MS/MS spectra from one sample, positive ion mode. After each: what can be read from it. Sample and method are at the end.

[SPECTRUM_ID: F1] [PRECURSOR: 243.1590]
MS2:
145.0657	28
145.0993	88
147.0806	44 <C10H11O+ (loss of C3H12O3)>
147.1163	999 <C11H15+ (loss of C2H8O4)>
148.1195	130
149.0966	159 <C10H13O+ (loss of C3H10O3)>
151.1122	38
155.0849	32
156.0936	34
157.1005	403 <C12H13+ (loss of CH10O4)>
158.1039	27
165.1266	102 <C11H17O+ (loss of C2H6O3)>
166.1302	49
175.1121	322 <C12H15O+ (loss of CH8O3)>
176.1158	42
193.0932	33
Result: Composition C13H23O4+; not identified further. A better scan would help confirm this. (p = 0.97). RT 7.6 min.

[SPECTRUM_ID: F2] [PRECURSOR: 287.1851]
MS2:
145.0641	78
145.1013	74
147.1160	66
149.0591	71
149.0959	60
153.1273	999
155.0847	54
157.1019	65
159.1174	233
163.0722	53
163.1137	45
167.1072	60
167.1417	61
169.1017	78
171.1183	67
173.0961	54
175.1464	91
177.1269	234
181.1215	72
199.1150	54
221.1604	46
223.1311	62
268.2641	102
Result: Candidate ion formulas, none certain: C15H27O5+, score 0.59. If right, neutral C15H26O5, [M+H]+. Assuming C15H27O5+: peaks explained: 223.1311 C13H19O3+, 181.1215 C11H17O2+, 177.1269 C12H17O+, 173.0961 C12H13O+, 167.1417 C11H19O+, 155.0847 C12H11+, 153.1273 C10H17O+, 149.0959 C10H13O+, 149.0591 C9H9O2+, 147.1160 C11H15+, 145.1013 C11H13+, 145.0641 C10H9O+. RT 8.2 min.

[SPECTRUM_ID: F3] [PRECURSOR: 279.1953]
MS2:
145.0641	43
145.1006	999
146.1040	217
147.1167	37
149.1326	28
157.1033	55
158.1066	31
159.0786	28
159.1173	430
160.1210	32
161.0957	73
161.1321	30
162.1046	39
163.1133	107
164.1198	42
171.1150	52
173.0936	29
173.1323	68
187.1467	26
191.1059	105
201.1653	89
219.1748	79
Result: Small ions: 173.1323 C13H17+, 145.1006 C11H13+. RT 9.5 min.

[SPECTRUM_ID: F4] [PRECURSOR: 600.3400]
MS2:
149.1323	108 <C11H17+>
151.1470	63 <C11H19+>
163.1465	42
165.1631	88 <C12H21+>
171.1373	44 <C10H19O2+>
191.0016	67
191.1830	35
199.1686	51 <C12H23O2+>
209.1897	39
247.2415	520 <C18H31+>
248.2453	73
251.1119	35
265.2523	999 <C18H33O+>
266.2563	163
283.2621	72 <C18H35O2+>
307.2230	37
339.2896	920 <C21H39O3+>
340.2935	154
357.3004	205 <C21H41O4+>
Result: Ion C27H54NO11S+, likely [M+NH4]+ of C27H50O11S; structure open. (p = 0.80). RT 10.3 min.

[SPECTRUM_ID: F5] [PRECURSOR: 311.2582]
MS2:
145.0995	101
147.1143	44
149.0950	87 <C10H13O+>
149.1320	212 <C11H17+>
151.1494	84
153.1261	98 <C10H17O+>
155.1428	126 <C10H19O+>
159.1165	51 <C12H15+>
161.1339	103
163.1452	66
167.1084	46
169.1226	999 <C10H17O2+>
170.1270	160
171.1179	48
175.1156	45
179.1432	51 <C12H19O+>
Result: Composition C19H35O3+; not identified further. A better scan would help confirm this. (p = 0.97). RT 10.6 min.

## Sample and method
Organism or sample type: Synechococcus sp.
Instrument: maXis
Method: positive mode, MS2, maXis
Material: seawater DOM plus 15 ug algae extract (medium algae proportion)
Extract: PPL solid phase extract in 50% methanol
Dataset: DOM LCMS Interlab Ring Trial - Lab 10
